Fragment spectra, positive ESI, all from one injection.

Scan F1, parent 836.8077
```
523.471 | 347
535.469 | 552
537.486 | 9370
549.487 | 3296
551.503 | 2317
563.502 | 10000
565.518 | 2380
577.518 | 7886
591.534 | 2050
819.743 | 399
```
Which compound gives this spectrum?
Tentative composition C53H106NO5+. Elutes at 10.4 min.

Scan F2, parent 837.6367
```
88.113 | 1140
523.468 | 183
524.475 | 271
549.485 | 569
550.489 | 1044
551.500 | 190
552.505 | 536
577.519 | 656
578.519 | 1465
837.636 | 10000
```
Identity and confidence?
Tentative composition C51H90KO6+. Elutes at 9.8 min.

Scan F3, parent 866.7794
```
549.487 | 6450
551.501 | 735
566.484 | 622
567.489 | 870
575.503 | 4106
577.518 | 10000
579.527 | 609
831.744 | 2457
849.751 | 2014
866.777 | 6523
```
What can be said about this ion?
Neutral losses: NH3 to 849.751, H2O + NH3 to 831.744. Main product ions: 831.744 C53H99O6+, 577.518 C37H69O4+, 549.487 C35H65O4+. Ion C53H104NO7+, likely [M+NH4]+ of C53H100O7; structure open. Estimated probability 0.98. Elutes at 9.4 min.

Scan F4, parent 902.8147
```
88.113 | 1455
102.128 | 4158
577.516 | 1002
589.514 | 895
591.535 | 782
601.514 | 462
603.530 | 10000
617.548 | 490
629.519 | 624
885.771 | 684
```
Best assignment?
Ion formula C57H108NO6+; adduct and structure open. Elutes at 10.0 min.

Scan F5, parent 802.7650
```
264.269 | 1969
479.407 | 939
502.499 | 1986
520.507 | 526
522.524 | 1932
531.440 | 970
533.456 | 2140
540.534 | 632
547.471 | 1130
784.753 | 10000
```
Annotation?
Neutral losses: H2O to 784.753. Fragment formulas: 784.753 C52H98NO3+, 533.456 C34H61O4+, 502.499 C34H64NO+, 264.269 C18H34N+. Ion C52H100NO4+, likely [M+H]+ of C52H99NO4; structure open. Estimated probability 0.78. Elutes at 9.6 min.
Possible structures for C52H99NO4 [M+H]+ (probability): CCCCCCCCC=CCCCCCCCC(=O)OCC(NC(=O)CCCCCCCCCCCCCCC)C(O)C=CCCCCCCCCCCCCC (0.37) | CCCCCCCCC=CCCCCCCCC(=O)NC(COC(=O)CCCCCCCCCCCCCCC)C(O)C=CCCCCCCCCCCCCC (0.06) | none of these (0.57)

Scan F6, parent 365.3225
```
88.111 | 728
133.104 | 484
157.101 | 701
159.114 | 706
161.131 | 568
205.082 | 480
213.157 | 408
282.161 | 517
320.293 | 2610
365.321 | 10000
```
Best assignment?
Low-mass fragments fit 157.101 C12H13+. No formula scored well. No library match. Elutes at 9.6 min.

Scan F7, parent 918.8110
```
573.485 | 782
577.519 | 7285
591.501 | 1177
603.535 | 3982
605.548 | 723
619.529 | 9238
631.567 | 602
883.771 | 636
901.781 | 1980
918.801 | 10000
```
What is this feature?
Neutral losses: NH3 to 901.781. Peaks explained: 901.781 C57H105O7+, 619.529 C39H71O5+, 603.535 C39H71O4+, 591.501 C37H67O5+, 577.519 C37H69O4+, 573.485 C37H65O4+. Tentative composition C57H108NO7+. Elutes at 9.8 min.

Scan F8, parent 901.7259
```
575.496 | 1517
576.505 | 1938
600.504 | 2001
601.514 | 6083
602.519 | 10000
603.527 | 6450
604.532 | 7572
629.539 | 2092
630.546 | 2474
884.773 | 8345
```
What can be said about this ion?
Ion formula C57H98NaO6+; adduct and structure open. This ion alone may not settle the call. Elutes at 10.2 min.

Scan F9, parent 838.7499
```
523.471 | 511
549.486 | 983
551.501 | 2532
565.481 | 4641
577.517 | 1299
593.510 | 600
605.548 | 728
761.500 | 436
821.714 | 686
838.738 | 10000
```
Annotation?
Fragment formulas: 605.548 C39H73O4+, 593.510 C37H69O5+, 577.517 C37H69O4+, 565.481 C35H65O5+, 551.501 C35H67O4+, 549.486 C35H65O4+. Tentative composition C51H100NO7+. Elutes at 9.4 min.

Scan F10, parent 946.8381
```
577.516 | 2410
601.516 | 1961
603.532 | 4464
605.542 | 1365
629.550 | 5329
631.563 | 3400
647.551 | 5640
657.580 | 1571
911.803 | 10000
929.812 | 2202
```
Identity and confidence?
Neutral losses: NH3 to 929.812, H2O + NH3 to 911.803. Assigned ions: 929.812 C59H109O7+, 911.803 C59H107O6+, 631.563 C41H75O4+, 629.550 C41H73O4+, 603.532 C39H71O4+, 577.516 C37H69O4+. Tentative composition C59H112NO7+. Estimated probability 0.81. Elutes at 9.8 min.

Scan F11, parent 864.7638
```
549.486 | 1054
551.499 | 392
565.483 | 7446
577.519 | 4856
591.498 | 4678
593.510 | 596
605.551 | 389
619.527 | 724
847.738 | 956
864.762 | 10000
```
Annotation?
Neutral losses: NH3 to 847.738. Peaks explained: 577.519 C37H69O4+, 565.483 C35H65O5+. Tentative composition C53H102NO7+. Elutes at 9.5 min.

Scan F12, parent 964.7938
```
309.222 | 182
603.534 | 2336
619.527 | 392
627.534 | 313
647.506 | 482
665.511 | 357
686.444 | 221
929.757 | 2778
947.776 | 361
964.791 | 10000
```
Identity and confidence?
Neutral losses: H2O + NH3 to 929.757. Fragments: 929.757 C61H101O6+, 665.511 C43H69O5+, 647.506 C43H67O4+, 627.534 C41H71O4+, 619.527 C39H71O5+, 603.534 C39H71O4+. Tentative composition C61H106NO7+. Elutes at 9.4 min.

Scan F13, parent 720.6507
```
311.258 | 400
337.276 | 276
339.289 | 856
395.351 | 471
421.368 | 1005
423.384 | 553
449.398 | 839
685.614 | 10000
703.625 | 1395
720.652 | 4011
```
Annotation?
Neutral losses: NH3 to 703.625, H2O + NH3 to 685.614. Tentative composition C45H86NO5+. Elutes at 9.0 min.

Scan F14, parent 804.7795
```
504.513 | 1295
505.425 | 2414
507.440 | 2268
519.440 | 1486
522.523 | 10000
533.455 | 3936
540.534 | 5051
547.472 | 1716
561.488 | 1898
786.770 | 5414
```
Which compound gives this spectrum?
Neutral losses: H2O to 786.770. Assigned ions: 786.770 C52H100NO3+, 540.534 C34H70NO3+, 522.523 C34H68NO2+, 507.440 C32H59O4+. Tentative composition C52H102NO4+. Estimated probability 0.53. Elutes at 9.8 min.
Possible structures for C52H101NO4 [M+H]+ (probability): CCCCCCCCC=CCCCCCCCC(=O)OCC(NC(=O)CCCCCCCCCCCCCCC)C(O)CCCCCCCCCCCCCCC (in silico) (0.14) | none of these (0.86)

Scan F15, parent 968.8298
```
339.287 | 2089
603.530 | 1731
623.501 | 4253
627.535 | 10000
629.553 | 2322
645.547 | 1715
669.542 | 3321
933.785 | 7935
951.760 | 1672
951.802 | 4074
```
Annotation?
Neutral losses: NH3 to 951.802. Tentative composition C61H110NO7+. Elutes at 9.8 min.

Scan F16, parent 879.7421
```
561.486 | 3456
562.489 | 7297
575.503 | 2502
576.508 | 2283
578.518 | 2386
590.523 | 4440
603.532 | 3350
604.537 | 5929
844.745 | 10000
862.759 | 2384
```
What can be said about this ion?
Tentative composition C55H100NaO6+. Elutes at 9.3 min.

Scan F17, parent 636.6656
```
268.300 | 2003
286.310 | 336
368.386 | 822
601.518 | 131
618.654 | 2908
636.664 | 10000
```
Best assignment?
Neutral losses: H2O to 618.654. Assigned ions: 618.654 C42H84NO+, 368.386 C24H50NO+, 268.300 C18H38N+. Tentatively N-[(2S,3R)-3-hydroxyoctadecan-2-yl]tetracosanamide, CCCCCCCCCCCCCCCCCCCCCCCC(=O)NC(C)C(O)CCCCCCCCCCCCCCC or a related isomer (C42H85NO2, [M+H]+). Estimated probability 0.53. Elutes at 9.3 min.
Possible structures for C42H85NO2 [M+H]+ (probability): N-[(2S,3R)-3-hydroxyoctadecan-2-yl]tetracosanamide, CCCCCCCCCCCCCCCCCCCCCCCC(=O)NC(C)C(O)CCCCCCCCCCCCCCC (0.53) | N-(1-hydroxyoctadecan-2-yl)tetracosanamide, CCCCCCCCCCCCCCCCCCCCCCCC(=O)NC(CO)CCCCCCCCCCCCCCCC (0.05) | none of these (0.42)

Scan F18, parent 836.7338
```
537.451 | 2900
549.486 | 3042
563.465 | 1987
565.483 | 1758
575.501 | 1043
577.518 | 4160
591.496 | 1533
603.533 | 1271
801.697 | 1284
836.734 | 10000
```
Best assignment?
Neutral losses: H2O + NH3 to 801.697. Main product ions: 577.518 C37H69O4+, 563.465 C35H63O5+, 549.486 C35H65O4+, 537.451 C33H61O5+. Ion C51H98NO7+, likely [M+NH4]+ of C51H94O7; structure open. Estimated probability 0.94. Elutes at 9.1 min.

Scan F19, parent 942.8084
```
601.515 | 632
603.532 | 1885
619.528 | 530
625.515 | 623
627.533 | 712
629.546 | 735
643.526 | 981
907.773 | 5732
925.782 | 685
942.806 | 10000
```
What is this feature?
Neutral losses: NH3 to 925.782, H2O + NH3 to 907.773. Assigned ions: 907.773 C59H103O6+, 643.526 C41H71O5+, 603.532 C39H71O4+. Ion C59H108NO7+, likely [M+NH4]+ of C59H104O7; structure open. Estimated probability 0.73. Elutes at 9.6 min.

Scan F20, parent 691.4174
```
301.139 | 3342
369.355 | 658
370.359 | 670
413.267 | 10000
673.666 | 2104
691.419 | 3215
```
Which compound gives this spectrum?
Tentative composition C40H60NaO8+. Estimated probability 0.68. Elutes at 9.1 min.

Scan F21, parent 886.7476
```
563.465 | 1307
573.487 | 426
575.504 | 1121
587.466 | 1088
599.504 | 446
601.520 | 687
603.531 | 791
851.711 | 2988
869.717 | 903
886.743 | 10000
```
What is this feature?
Neutral losses: NH3 to 869.717, H2O + NH3 to 851.711. Tentative composition C55H100NO7+. Elutes at 9.2 min.

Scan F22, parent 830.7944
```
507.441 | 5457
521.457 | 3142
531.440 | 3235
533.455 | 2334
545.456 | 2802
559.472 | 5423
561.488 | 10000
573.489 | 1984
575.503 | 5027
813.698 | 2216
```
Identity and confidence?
Ion C54H104NO4+, likely [M+H]+ of C54H103NO4; structure open. A better scan would help confirm this. Estimated probability 0.72. Elutes at 9.9 min.
Possible structures for C54H103NO4 [M+H]+ (probability): CCCCCCCCC=CCCCCCCCC(=O)OCC(NC(=O)CCCCCCCCCCCCCCCCC)C(O)C=CCCCCCCCCCCCCC (in silico) (0.11) | none of these (0.89)

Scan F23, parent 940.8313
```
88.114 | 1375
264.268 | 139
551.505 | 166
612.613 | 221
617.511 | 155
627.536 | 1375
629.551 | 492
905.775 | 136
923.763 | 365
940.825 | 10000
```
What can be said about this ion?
Assigned ions: 629.551 C41H73O4+, 627.536 C41H71O4+, 617.511 C39H69O5+, 551.505 C35H67O4+. Ion formula C60H110NO6+; adduct and structure open. Likely class: Glycerolipids. Estimated probability 0.97. Elutes at 10.1 min.

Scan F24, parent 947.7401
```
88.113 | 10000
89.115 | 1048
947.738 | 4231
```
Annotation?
Tentative composition C59H104KO6+. This ion alone may not settle the call. Elutes at 10.5 min.

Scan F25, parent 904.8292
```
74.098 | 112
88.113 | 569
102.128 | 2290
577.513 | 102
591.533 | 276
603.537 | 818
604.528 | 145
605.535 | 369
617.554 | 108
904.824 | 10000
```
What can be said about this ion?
Low-mass fragments fit 102.128 C6H16N+, 88.113 C5H14N+. No formula scored well. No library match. Elutes at 10.1 min.

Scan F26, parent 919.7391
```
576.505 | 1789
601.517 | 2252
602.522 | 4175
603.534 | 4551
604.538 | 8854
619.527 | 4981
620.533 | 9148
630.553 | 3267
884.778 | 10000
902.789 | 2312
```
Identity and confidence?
Ion formula C57H100NaO7+; adduct and structure open. This ion alone may not settle the call. Estimated probability 0.93. Elutes at 9.6 min.

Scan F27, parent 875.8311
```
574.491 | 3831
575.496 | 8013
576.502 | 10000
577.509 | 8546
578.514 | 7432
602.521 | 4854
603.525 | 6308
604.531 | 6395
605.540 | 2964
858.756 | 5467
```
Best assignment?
Tentative composition C57H109O5+. What was isolated is the M+2 isotope of that ion. Elutes at 10.2 min.

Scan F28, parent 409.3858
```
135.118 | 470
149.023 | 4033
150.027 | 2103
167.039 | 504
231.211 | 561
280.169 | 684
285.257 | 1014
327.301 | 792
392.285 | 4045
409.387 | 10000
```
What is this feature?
Low-mass fragments fit 135.118 C10H15+. No formula scored well. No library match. Elutes at 9.3 min.

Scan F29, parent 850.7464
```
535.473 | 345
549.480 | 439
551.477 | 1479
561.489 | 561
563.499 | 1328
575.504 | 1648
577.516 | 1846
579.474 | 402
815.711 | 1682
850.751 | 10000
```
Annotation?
Neutral losses: H2O + NH3 to 815.711. Peaks explained: 815.711 C52H95O6+, 577.516 C37H69O4+, 575.504 C37H67O4+. Ion C52H100NO7+, likely [M+NH4]+ of C52H96O7; structure open. Estimated probability 0.73. Elutes at 9.1 min.

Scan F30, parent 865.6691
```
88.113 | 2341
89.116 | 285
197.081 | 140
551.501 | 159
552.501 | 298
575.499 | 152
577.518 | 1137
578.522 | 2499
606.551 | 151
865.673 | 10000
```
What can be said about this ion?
Ion formula C53H94KO6+; adduct and structure open. This ion alone may not settle the call. Elutes at 10.1 min.

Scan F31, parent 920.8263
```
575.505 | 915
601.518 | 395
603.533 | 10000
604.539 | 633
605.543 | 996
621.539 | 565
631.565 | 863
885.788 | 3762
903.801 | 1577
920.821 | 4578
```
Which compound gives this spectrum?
Neutral losses: NH3 to 903.801, H2O + NH3 to 885.788. Fragment formulas: 903.801 C57H107O7+, 885.788 C57H105O6+, 631.565 C41H75O4+, 603.533 C39H71O4+, 575.505 C37H67O4+. Tentative composition C57H110NO7+. Elutes at 9.6 min.

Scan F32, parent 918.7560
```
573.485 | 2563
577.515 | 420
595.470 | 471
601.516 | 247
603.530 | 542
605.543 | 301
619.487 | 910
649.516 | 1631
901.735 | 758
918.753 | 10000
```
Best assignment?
Tentative composition C57H101NNaO6+. This ion alone may not settle the call. Estimated probability 0.75. Elutes at 10.0 min.

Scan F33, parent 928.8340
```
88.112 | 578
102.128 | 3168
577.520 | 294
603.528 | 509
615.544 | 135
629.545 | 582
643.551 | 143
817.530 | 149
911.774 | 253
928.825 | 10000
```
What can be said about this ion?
Ion formula C59H110NO6+; adduct and structure open. A better scan would help confirm this. Estimated probability 0.95. Elutes at 10.1 min.

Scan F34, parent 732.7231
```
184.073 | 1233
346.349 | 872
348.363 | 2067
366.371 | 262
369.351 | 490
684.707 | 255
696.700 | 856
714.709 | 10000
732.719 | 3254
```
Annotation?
Neutral losses: H2O to 714.709. Fragments: 714.709 C48H92NO2+, 696.700 C48H90NO+, 348.363 C24H46N+. A weak lead: Cer 48:2;O2, C48H93NO3, [M+H]+. Estimated probability 0.54. Elutes at 9.6 min.

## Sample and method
Species: Homo sapiens
Medium: delipidated serum DMEM
Strain: HuH-7_Lok
Treatment: BSA-oleate
Genotype: GCKR knockdown (shRNA)
Material: HuH-7_Lok liver cell line cells
Dose: 200 µM oleate for 24 h
Study: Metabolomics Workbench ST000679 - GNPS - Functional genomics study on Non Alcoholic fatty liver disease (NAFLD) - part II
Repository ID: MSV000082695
